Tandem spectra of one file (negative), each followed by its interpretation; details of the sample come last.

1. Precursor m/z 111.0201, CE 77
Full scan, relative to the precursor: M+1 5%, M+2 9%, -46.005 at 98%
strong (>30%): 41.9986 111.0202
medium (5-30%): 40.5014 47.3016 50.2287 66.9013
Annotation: The ion is C4H3N2O2-. This scan alone may not settle the call. Retention time: 5.6 min.
Peaks:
  41.9986: CNO- loss of C3H3NO
  111.0202: C4H3N2O2- precursor

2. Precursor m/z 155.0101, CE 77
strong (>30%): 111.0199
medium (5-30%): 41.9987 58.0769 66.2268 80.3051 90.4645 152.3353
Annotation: Ion C5H3N2O4-, likely [M-H]- of C5H4N2O4; structure open. The spectrum may be mixed. Retention time: 5.7 min.
Structure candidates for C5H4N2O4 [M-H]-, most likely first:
  Orotic acid, O=C(O)c1cc(O)nc(O)n1 0.36
  1H-pyrazole-3,5-dicarboxylic acid, O=C(O)c1cc(C(=O)O)[nH]n1 0.06
  2,4-dihydroxypyrimidine-5-carboxylic acid, O=C(O)c1c[nH]c(=O)[nH]c1=O 0.04
  not listed 0.54
Peaks:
  41.9987: CNO-
  111.0199: C4H3N2O2- loss of CO2

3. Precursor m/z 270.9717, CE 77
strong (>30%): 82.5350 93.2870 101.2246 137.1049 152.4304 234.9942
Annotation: Ion formula probably C7H9Cl2N2O3S-. This scan alone may not settle the call. Much of the strong signal is not assigned to this ion. Retention time: 5.7 min.

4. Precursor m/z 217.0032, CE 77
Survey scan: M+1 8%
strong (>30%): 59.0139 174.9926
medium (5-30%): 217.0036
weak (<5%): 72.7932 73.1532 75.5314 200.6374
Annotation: Ion C4H9O8S-, likely [M+HCOO]- of C3H8O6S; structure open. This ion alone may not settle the call. Retention time: 5.8 min.
Peaks:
  59.0139: C2H3O2-
  174.9926: C2H7O7S- loss of C2H2O
  217.0036: C4H9O8S- precursor

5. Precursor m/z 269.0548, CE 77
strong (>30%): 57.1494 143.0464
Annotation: The ion is C8H14ClN2O6-. This ion alone may not settle the call. The spectrum may be mixed. Retention time: 5.8 min.
Peaks:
  143.0464: C5H7N2O3-

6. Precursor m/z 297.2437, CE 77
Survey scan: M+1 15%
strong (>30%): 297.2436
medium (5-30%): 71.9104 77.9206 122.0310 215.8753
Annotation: The ion is C18H33O3-. Retention time: 6.0 min.

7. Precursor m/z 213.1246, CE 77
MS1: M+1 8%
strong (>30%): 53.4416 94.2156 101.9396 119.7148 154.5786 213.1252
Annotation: Ion formula probably C10H17N2O3-. This scan alone may not settle the call. Much of the strong signal is not assigned to this ion. Retention time: 6.0 min.

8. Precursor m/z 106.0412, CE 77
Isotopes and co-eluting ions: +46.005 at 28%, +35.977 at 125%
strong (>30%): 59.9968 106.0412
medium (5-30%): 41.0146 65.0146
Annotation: Ion C5H4N3-, likely [M-H]- of C5H5N3; structure open. Retention time: 6.1 min.

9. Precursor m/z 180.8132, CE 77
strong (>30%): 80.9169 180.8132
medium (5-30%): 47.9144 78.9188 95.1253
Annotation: Reads as inorganic or metal-containing ion. Retention time: 6.1 min.

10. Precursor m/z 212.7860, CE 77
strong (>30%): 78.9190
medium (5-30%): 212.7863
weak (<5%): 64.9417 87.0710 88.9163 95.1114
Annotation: Reads as inorganic or metal-containing ion. Retention time: 6.2 min.

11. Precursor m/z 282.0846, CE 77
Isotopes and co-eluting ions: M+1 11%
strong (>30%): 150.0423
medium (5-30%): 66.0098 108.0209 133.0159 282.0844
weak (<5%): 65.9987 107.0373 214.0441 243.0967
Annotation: [M-H]- of C10H13N5O5, probably Guanosine, Nc1nc2c(ncn2C2OC(CO)C(O)C2O)c(=O)[nH]1. Class: Purine nucleosides. Retention time: 6.2 min.
Structure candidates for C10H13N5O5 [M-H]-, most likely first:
  Guanosine, Nc1nc2c(ncn2C2OC(CO)C(O)C2O)c(=O)[nH]1 0.83
  not listed 0.17
Peaks:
  65.9987: C3NO-
  108.0209: C4H2N3O-
  150.0423: C5H4N5O- from *n1cnc2c(=O)[nH]c(N)nc21
  282.0844: C10H12N5O5- precursor

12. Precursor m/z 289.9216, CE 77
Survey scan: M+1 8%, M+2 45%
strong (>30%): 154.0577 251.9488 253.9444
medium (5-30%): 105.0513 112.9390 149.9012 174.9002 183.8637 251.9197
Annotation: Reads as inorganic or metal-containing ion. Retention time: 6.3 min.

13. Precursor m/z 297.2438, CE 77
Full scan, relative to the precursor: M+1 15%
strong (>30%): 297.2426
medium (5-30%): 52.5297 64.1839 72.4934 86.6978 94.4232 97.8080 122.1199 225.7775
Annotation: Ion formula probably C18H33O3-. This scan alone may not settle the call. Much of the strong signal is not assigned to this ion. Retention time: 6.5 min.

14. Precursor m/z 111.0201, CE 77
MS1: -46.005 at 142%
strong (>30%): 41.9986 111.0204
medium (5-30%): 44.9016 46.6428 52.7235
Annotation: The ion is C4H3N2O2-. This scan alone may not settle the call. Retention time: 6.6 min.
Peaks:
  41.9986: CNO- loss of C3H3NO
  111.0204: C4H3N2O2- precursor

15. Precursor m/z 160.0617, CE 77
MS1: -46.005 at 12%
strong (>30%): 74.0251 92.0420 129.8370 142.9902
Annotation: The ion is C6H10NO4-. Much of the strong signal is not assigned to this ion. Retention time: 6.6 min.

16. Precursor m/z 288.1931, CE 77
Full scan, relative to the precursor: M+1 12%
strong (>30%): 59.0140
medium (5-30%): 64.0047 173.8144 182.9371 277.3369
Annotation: Ion formula probably C13H26N3O4-. Retention time: 6.7 min.
Peaks:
  59.0140: C2H3O2-

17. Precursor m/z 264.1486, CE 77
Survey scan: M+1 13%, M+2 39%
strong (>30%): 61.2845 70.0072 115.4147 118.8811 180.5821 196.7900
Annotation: Ion formula probably C11H23ClN3O2-. This ion alone may not settle the call. Much of the strong signal is not assigned to this ion. Retention time: 6.7 min.

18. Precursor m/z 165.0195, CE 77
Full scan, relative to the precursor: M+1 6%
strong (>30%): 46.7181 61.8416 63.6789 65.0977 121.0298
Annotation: The ion is C8H5O4-. This scan alone may not settle the call. Much of the strong signal is not assigned to this ion. Retention time: 6.8 min.

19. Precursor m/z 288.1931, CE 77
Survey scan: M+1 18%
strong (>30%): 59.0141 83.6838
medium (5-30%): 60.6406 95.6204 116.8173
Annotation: Ion formula probably C13H26N3O4-. This scan alone may not settle the call. Much of the strong signal is not assigned to this ion. Retention time: 6.8 min.

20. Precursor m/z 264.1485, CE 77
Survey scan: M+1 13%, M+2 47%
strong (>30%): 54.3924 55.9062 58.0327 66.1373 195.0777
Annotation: Ion formula probably C11H23ClN3O2-. This ion alone may not settle the call. Much of the strong signal is not assigned to this ion. Retention time: 6.8 min.

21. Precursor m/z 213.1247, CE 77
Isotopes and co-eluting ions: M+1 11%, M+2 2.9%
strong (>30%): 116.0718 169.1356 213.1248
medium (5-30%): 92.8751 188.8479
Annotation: Ion C10H17N2O3-, likely [M-H]- of C10H18N2O3; structure open. Class: Carboxylic acids and derivatives. Retention time: 6.9 min.
Structure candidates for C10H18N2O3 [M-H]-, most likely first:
  H-Pro-Val-OH, CC(C)C(NC(=O)C1CCCN1)C(=O)O 0.42
  Dethiobiotin, CC1NC(=O)NC1CCCCCC(=O)O 0.08
  not listed 0.50
Peaks:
  116.0718: C5H10NO2- loss of C5H7NO
  169.1356: C9H17N2O- loss of CO2
  213.1248: C10H17N2O3- precursor

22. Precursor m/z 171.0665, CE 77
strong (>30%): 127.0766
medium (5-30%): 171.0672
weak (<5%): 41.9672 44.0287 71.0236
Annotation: Ion C8H11O4-, likely [M-H]- of C8H12O4; structure open. The spectrum may be mixed. Retention time: 7.0 min.
Structure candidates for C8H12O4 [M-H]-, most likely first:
  1,4-Cyclohexanedicarboxylic acid, O=C(O)C1CCC(C(=O)O)CC1 0.33
  not listed 0.67
Peaks:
  127.0766: C7H11O2- loss of CO2
  171.0672: C8H11O4- precursor

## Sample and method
Mass spectrometer: Thermo Orbitrap Exploris 240
Run type: pooled QC
Sample: material: Bacterial cells
Study: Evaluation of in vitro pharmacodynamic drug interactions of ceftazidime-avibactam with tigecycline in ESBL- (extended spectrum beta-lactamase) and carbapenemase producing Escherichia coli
